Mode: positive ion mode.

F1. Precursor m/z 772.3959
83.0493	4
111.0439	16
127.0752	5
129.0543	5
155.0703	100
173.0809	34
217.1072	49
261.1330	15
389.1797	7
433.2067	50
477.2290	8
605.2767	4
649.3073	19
Small ions: 173.0809 C8H13O4+, 155.0703 C8H11O3+, 127.0752 C7H11O2+, 111.0439 C6H7O2+. No formula scored well. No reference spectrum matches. RT = 7.6 min

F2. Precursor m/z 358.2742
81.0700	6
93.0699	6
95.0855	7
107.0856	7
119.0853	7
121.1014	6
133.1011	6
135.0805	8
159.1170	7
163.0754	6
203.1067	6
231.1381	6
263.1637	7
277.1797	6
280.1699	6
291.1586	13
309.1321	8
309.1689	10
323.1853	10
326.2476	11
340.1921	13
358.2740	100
Small ions: 159.1170 C12H15+, 135.0805 C9H11O+, 133.1011 C10H13+, 121.1014 C9H13+, 119.0853 C9H11+, 107.0856 C8H11+, 95.0855 C7H11+, 93.0699 C7H9+, 81.0700 C6H9+. No formula scored well. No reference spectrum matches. RT = 8.2 min

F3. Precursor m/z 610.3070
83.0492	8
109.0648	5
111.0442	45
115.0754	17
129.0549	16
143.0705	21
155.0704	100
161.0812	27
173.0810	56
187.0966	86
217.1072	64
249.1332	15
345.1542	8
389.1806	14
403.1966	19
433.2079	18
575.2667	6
Small ions: 173.0810 C8H13O4+, 161.0812 C7H13O4+, 155.0704 C8H11O3+, 143.0705 C7H11O3+, 129.0549 C6H9O3+, 115.0754 C6H11O2+, 111.0442 C6H7O2+, 83.0492 C5H7O+. No formula scored well. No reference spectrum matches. RT = 8.5 min

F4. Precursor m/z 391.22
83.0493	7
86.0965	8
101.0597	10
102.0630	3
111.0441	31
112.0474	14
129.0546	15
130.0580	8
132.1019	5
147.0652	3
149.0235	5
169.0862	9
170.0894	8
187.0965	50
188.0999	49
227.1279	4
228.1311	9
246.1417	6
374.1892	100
Small ions: 169.0862 C9H13O3+, 132.1019 C6H14NO2+, 129.0546 C6H9O3+, 111.0441 C6H7O2+, 101.0597 C5H9O2+, 86.0965 C5H12N+, 83.0493 C5H7O+. No formula scored well. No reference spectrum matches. RT = 9.1 min

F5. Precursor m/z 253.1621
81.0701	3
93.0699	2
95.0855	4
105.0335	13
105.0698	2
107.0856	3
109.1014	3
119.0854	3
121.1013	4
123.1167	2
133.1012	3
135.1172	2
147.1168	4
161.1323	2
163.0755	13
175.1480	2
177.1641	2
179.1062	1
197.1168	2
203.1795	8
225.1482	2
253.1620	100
Small ions: 161.1323 C12H17+, 147.1168 C11H15+, 135.1172 C10H15+, 133.1012 C10H13+, 123.1167 C9H15+, 121.1013 C9H13+, 119.0854 C9H11+, 109.1014 C8H13+, 107.0856 C8H11+, 105.0698 C8H9+, 95.0855 C7H11+, 93.0699 C7H9+, 81.0701 C6H9+. No formula scored well. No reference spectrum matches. RT = 9.5 min

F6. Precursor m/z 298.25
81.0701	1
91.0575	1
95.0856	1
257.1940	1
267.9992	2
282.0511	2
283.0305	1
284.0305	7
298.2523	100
Small ions: 95.0856 C7H11+, 81.0701 C6H9+. No formula scored well. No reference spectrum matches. RT = 9.9 min

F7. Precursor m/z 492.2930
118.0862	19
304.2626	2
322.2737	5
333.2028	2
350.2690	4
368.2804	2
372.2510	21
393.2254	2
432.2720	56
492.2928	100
Small ions: 118.0862 C5H12NO2+. No formula scored well. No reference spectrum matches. RT = 10.2 min

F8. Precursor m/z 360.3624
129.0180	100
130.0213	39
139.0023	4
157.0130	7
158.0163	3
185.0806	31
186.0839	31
Small ions: 157.0130 C6H5O5+, 129.0180 C5H5O4+. No formula scored well. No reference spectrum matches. RT = 10.5 min

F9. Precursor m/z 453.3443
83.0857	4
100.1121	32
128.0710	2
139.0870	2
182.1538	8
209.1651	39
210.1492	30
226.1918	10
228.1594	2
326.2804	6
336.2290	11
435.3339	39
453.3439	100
Small ions: 128.0710 C6H10NO2+, 100.1121 C6H14N+, 83.0857 C6H11+. No formula scored well. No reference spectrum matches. RT = 13.5 min

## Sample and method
Source given for the study: environmental samples
Acquired on: Q Exactive
Extract: solid-phase extraction (PPL)
Material: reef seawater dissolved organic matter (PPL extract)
Setting: coral reef, Moorea
Dataset: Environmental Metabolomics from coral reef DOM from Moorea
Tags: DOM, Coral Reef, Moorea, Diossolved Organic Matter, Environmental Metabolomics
